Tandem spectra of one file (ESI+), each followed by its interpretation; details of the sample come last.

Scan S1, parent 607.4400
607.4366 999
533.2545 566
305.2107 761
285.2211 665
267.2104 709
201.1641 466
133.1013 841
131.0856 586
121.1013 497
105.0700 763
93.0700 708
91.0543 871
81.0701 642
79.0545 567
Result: Small ions: 133.1013 C10H13+, 131.0856 C10H11+, 121.1013 C9H13+, 105.0700 C8H9+, 93.0700 C7H9+, 91.0543 C7H7+, 81.0701 C6H9+, 79.0545 C6H7+. Often a marker: 91.0543 (benzyl or tropylium); isomers are possible. Tentative formulas, best first: C32H63O10+ (95% of fragment height). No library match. It comes off at 689 s.

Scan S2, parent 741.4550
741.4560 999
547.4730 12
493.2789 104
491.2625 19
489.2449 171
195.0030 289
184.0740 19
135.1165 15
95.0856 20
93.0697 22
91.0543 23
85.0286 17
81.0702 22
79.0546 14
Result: Tentative composition C41H66NaO10+. A better scan would help confirm this. It comes off at 693 s.

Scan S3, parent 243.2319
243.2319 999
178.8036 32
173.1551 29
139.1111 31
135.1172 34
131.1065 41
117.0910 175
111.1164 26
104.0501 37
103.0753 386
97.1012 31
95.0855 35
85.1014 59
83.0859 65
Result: Tentatively Methyl tetradecanoate, CCCCCCCCCCCCCC(=O)OC or a related isomer (C15H30O2, [M+H]+). Class: Fatty Acyls. It comes off at 699 s.
Candidates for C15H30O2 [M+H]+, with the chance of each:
  Methyl tetradecanoate, CCCCCCCCCCCCCC(=O)OC: 53%
  something else: 47%
Peaks:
  243.2319: precursor
  131.1065: C7H15O2+
  117.0910: C6H13O2+
  111.1164: C8H15+
  103.0753: C5H11O2+
  97.1012: C7H13+
  95.0855: C7H11+
  85.1014: C6H13+
  83.0859: C6H11+

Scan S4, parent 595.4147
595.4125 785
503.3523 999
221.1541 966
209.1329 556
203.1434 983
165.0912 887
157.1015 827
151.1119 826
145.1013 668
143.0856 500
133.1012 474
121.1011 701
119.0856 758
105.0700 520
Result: Small ions: 157.1015 C12H13+, 151.1119 C10H15O+, 145.1013 C11H13+, 143.0856 C11H11+, 133.1012 C10H13+, 121.1011 C9H13+, 119.0856 C9H11+, 105.0700 C8H9+. No formula scored well. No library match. It comes off at 711 s.

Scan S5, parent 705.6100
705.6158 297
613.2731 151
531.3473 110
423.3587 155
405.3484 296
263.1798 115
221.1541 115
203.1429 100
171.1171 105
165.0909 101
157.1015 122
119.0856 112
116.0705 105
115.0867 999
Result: Small ions: 171.1171 C13H15+, 157.1015 C12H13+, 119.0856 C9H11+, 116.0705 C5H10NO2+, 115.0867 C5H11N2O+. No formula scored well. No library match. It comes off at 716 s.

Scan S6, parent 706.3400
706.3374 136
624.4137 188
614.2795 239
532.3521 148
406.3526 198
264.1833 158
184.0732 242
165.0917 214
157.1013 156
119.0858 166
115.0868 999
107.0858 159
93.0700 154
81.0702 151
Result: Small ions: 165.0917 C10H13O2+, 157.1013 C12H13+, 119.0858 C9H11+, 115.0868 C5H11N2O+, 107.0858 C8H11+, 93.0700 C7H9+, 81.0702 C6H9+. No formula scored well. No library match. It comes off at 717 s.

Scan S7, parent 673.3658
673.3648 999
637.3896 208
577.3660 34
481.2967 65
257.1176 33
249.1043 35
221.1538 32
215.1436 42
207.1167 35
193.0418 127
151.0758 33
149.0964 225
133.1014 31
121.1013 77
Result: Precursor loses HCl to 637.3896. Small ions: 151.0758 C9H11O2+, 149.0964 C10H13O+, 133.1014 C10H13+, 121.1013 C9H13+. No formula scored well. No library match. It comes off at 719 s.

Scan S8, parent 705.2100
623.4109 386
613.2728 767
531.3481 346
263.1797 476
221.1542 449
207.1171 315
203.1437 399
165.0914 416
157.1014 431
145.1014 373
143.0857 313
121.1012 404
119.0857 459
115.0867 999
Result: Small ions: 165.0914 C10H13O2+, 157.1014 C12H13+, 145.1014 C11H13+, 143.0857 C11H11+, 121.1012 C9H13+, 119.0857 C9H11+, 115.0867 C5H11N2O+. No formula scored well. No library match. It comes off at 720 s.

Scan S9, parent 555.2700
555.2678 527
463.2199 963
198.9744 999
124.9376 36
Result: Tentative formulas, best first: C30H39N2O8+ (78% of fragment height). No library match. It comes off at 731 s.

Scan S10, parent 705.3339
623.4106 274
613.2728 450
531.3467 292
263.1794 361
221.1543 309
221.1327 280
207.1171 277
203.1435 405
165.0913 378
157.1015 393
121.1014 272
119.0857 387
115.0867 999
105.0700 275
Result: Small ions: 165.0913 C10H13O2+, 157.1015 C12H13+, 121.1014 C9H13+, 119.0857 C9H11+, 115.0867 C5H11N2O+, 105.0700 C8H9+. No formula scored well. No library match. It comes off at 732 s.

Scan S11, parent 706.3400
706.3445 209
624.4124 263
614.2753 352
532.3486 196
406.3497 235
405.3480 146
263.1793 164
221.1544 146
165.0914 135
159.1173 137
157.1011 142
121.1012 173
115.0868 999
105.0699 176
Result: Small ions: 165.0914 C10H13O2+, 159.1173 C12H15+, 157.1011 C12H13+, 121.1012 C9H13+, 115.0868 C5H11N2O+, 105.0699 C8H9+. No formula scored well. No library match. It comes off at 739 s.

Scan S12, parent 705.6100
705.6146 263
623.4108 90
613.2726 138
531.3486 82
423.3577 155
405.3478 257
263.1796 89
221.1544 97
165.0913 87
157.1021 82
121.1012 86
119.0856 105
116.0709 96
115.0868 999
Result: Small ions: 165.0913 C10H13O2+, 121.1012 C9H13+, 119.0856 C9H11+, 116.0709 C5H10NO2+, 115.0868 C5H11N2O+. No formula scored well. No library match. It comes off at 741 s.

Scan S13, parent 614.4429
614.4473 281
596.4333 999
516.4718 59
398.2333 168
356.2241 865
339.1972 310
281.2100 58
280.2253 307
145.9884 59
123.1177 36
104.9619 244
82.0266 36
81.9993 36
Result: Tentative composition C32H65NNaO6S+. It comes off at 742 s.
Candidates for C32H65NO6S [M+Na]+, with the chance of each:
  CC(C)CCCCCCCCCCCC(O)C(CS(=O)(=O)O)NC(=O)C(O)CCCCCCCCCCC(C)C: 19%
  something else: 81%
Peaks:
  614.4473: precursor
  596.4333: C32H63NNaO5S+ loss of H2O
  398.2333: C19H37NNaO4S+
  356.2241: C17H35NNaO3S+
  339.1972: C17H32NaO3S+
  281.2100: C15H30NaO3+
  280.2253: C15H31NNaO2+
  145.9884: C2H5NNaO3S+
  104.9619: H2NaO3S+

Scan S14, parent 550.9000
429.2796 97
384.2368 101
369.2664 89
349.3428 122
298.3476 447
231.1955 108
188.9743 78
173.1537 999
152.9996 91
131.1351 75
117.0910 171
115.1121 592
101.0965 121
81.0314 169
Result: Small ions: 173.1537 C10H21O2+, 117.0910 C6H13O2+, 115.1121 C7H15O+, 101.0965 C6H13O+. No formula scored well. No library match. It comes off at 751 s.

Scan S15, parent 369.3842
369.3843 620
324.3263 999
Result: Likely Stearamidopropyl dimethylamine, CCCCCCCCCCCCCCCCCC(=O)NCCCN(C)C or a close isomer (C23H48N2O, [M+H]+). It comes off at 779 s.
Candidates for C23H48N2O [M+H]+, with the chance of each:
  Stearamidopropyl dimethylamine, CCCCCCCCCCCCCCCCCC(=O)NCCCN(C)C: 74%
  something else: 26%
Peaks:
  369.3843: precursor
  324.3263: C21H42NO+ loss of C2H7N

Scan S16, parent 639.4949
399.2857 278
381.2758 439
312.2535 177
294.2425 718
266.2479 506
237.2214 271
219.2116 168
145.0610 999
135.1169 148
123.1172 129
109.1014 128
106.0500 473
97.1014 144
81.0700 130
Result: Ion C36H67N2O7+, likely [M+H]+ of C36H66N2O7; structure open. It comes off at 781 s.
Candidates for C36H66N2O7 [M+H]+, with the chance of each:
  CC(C)CCCCCCCC=CCCC(=O)OC(CCCCCCCCCCC(C)C)CC(=O)NCC(=O)NC(CO)C(=O)O: 30%
  CCCCCC=CCCCCCCCC(=O)OC(CCCCCCCC)CCCCCCC(=O)NCC(=O)NC(CO)C(=O)O: 11%
  something else: 59%
Peaks:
  399.2857: C21H39N2O5+
  381.2758: C21H37N2O4+
  312.2535: C18H34NO3+
  294.2425: C18H32NO2+
  266.2479: C17H32NO+
  237.2214: C16H29O+
  219.2116: C16H27+
  145.0610: C5H9N2O3+
  135.1169: C10H15+
  123.1172: C9H15+
  109.1014: C8H13+
  106.0500: C3H8NO3+
  97.1014: C7H13+
  81.0700: C6H9+

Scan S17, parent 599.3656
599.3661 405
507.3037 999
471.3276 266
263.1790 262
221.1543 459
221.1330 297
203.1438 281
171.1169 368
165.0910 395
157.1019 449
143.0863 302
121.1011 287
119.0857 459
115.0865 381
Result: Small ions: 171.1169 C13H15+, 157.1019 C12H13+, 121.1011 C9H13+, 119.0857 C9H11+, 115.0865 C5H11N2O+. Tentative formulas, best first: C29H51N4O9+ (91% of fragment height). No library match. It comes off at 783 s.

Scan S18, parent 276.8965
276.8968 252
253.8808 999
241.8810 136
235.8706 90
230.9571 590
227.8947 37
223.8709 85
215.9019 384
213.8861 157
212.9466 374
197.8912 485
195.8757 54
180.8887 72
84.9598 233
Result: Likely inorganic or metal-containing ion. It comes off at 796 s.

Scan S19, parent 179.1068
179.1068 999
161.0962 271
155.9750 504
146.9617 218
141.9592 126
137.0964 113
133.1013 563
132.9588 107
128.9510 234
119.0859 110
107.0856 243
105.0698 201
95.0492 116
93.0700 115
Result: Ion C11H15O2+, likely [M+H]+ of C11H14O2; structure open. It comes off at 831 s.
Peaks:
  179.1068: precursor
  161.0962: C11H13O+ loss of H2O
  137.0964: C9H13O+ loss of C2H2O
  133.1013: C10H13+ loss of CH2O2
  119.0859: C9H11+ loss of C2H4O2
  107.0856: C8H11+ loss of C3H4O2
  105.0698: C8H9+ loss of C3H6O2
  95.0492: C6H7O+ loss of C5H8O
  93.0700: C7H9+ loss of C4H6O2

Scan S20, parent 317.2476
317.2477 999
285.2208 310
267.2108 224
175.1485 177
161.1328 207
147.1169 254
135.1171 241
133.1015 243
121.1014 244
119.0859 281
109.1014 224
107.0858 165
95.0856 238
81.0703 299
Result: A weak lead: FA 20:5 methyl ester, C21H32O2, [M+H]+. It comes off at 847 s.
Peaks:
  317.2477: precursor
  285.2208: C20H29O+ loss of CH4O
  267.2108: C20H27+ loss of CH6O2
  175.1485: C13H19+
  161.1328: C12H17+
  147.1169: C11H15+
  135.1171: C10H15+
  133.1015: C10H13+
  121.1014: C9H13+
  119.0859: C9H11+
  109.1014: C8H13+
  107.0858: C8H11+
  95.0856: C7H11+
  81.0703: C6H9+

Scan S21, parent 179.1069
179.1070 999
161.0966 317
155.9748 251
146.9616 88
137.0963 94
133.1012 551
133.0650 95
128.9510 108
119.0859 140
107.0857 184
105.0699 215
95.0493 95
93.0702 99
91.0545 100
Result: Ion C11H15O2+, likely [M+H]+ of C11H14O2; structure open. It comes off at 866 s.
Candidates, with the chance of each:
  Loliolide, CC1(C)CC(O)CC2(C)OC(=O)C=C12 as [M+H-H2O]+: 19%
  4a,7-dimethyl-6,8a-dihydro-5H-chromen-2-one, CC1=CC2OC(=O)C=CC2(C)CC1 as [M+H]+: 4%
  something else: 77%
Peaks:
  179.1070: precursor
  161.0966: C11H13O+ loss of H2O
  137.0963: C9H13O+ loss of C2H2O
  133.1012: C10H13+ loss of CH2O2
  133.0650: C9H9O+ loss of C2H6O
  119.0859: C9H11+ loss of C2H4O2
  107.0857: C8H11+ loss of C3H4O2
  105.0699: C8H9+ loss of C3H6O2
  95.0493: C6H7O+ loss of C5H8O
  93.0702: C7H9+ loss of C4H6O2
  91.0545: C7H7+ loss of C4H8O2

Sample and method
Sample origin: Pseudo-nitzschia hasleana
MS platform: Q-Exactive
Sample: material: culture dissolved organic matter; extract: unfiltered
Project: Pseudonitzschia Metabolomes
Keywords: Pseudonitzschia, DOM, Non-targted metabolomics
